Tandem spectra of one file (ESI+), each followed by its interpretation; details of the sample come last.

Scan(spectrum="F1", selected_ion_mz=182.0811, precursor_charge="1+", energy=50, msms=[(91.0540, 41, "C7H7+ loss of C2H5NO3"), (98.8989, 32), (108.8636, 31), (109.0756, 46), (113.9132, 35), (119.0499, 41, "C8H7O+ loss of CH5NO2"), (123.0444, 100, "C7H7O2+ loss of C2H5NO"), (127.1603, 37), (136.0758, 68, "C8H10NO+ loss of CH2O2"), (163.2028, 35)])
Assignment: Tentatively Tyrosine, NC(Cc1ccc(O)cc1)C(=O)O or a related isomer (C9H11NO3, [M+H]+). A better scan would help confirm this. Estimated probability 0.60. It comes off at 19.4 min.
Candidates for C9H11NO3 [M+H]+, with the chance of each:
  Tyrosine, NC(Cc1ccc(O)cc1)C(=O)O 0.39
  3-Hydroxyphenylalanine, NC(Cc1cccc(O)c1)C(=O)O 0.04
  o-Tyrosine, NC(Cc1ccccc1O)C(=O)O 0.03
  something else 0.54

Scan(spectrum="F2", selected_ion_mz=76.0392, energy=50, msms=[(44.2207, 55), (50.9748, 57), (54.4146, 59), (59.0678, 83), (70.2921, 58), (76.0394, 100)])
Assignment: Best ion formula, uncertain: C2H6NO2+. A better scan would help confirm this. Much of the strong signal is not assigned to this ion. It comes off at 19.4 min.

Scan(spectrum="F3", selected_ion_mz=263.1387, precursor_charge="1+", energy=50, msms=[(61.9824, 4), (62.8275, 4), (70.0651, 100, "C4H8N+ loss of C10H11NO3"), (93.7242, 5), (112.1681, 4), (228.4174, 21)])
Assignment: C14H19N2O3+; most likely C14H18N2O3 as [M+H]+. No structure assigned. A better scan would help confirm this. Estimated probability 0.83. It comes off at 19.4 min.
Candidates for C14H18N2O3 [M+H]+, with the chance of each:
  Prolylyphenylalanine, O=C(O)C(Cc1ccccc1)NC(=O)C1CCCN1 0.24
  something else 0.76

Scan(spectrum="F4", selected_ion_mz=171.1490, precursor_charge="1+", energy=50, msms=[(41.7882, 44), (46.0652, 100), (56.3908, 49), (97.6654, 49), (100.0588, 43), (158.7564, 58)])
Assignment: Composition C9H19N2O+; not identified further. A better scan would help confirm this. Much of the strong signal is not assigned to this ion. It comes off at 19.4 min.

Scan(spectrum="F5", selected_ion_mz=70.0650, energy=50, msms=[(43.0541, 1, "C3H7+ loss of HCN"), (68.0494, 1), (70.0651, 100, "C4H8N+ (precursor)")])
Assignment: Composition C4H8N+; not identified further. Possibly formed in the source. Estimated probability 0.99. It comes off at 19.4 min.

Scan(spectrum="F6", selected_ion_mz=106.0497, energy=50, msms=[(42.0339, 21, "C2H4N+ loss of CH2O2 + H2O"), (44.1707, 12), (47.5895, 13), (51.5045, 16), (52.0780, 12), (60.0444, 100, "C2H6NO+ loss of CH2O2"), (86.4339, 15)])
Assignment: C3H8NO3+; most likely C3H7NO3 as [M+H]+. No structure assigned. Estimated probability 0.86. It comes off at 19.4 min.
Candidates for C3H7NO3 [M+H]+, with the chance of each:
  SERINE, NC(CO)C(=O)O 0.34
  something else 0.66

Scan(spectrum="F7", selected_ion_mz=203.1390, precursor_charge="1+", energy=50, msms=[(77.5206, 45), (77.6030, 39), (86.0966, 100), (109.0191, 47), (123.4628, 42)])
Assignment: Composition C9H19N2O3+; not identified further. A better scan would help confirm this. Much of the strong signal is not assigned to this ion. It comes off at 19.4 min.

Scan(spectrum="F8", selected_ion_mz=239.1389, energy=50, msms=[(55.0174, 43, "C3H3O+ loss of C9H16N2O2"), (70.0652, 59, "C4H8N+ loss of C8H11NO3"), (87.9283, 41), (98.0602, 100, "C5H8NO+ loss of C7H11NO2")])
Assignment: C12H19N2O3+; most likely C12H18N2O3 as [M+H]+. No structure assigned. Estimated probability 0.70. It comes off at 19.4 min.

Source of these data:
Organism: Escherichia coli
Instrument: Thermo Orbitrap Exploris 240
Dose: 4x MIC
Time: 4 h
Material: culture supernatant
Strain: clinical isolate
Project: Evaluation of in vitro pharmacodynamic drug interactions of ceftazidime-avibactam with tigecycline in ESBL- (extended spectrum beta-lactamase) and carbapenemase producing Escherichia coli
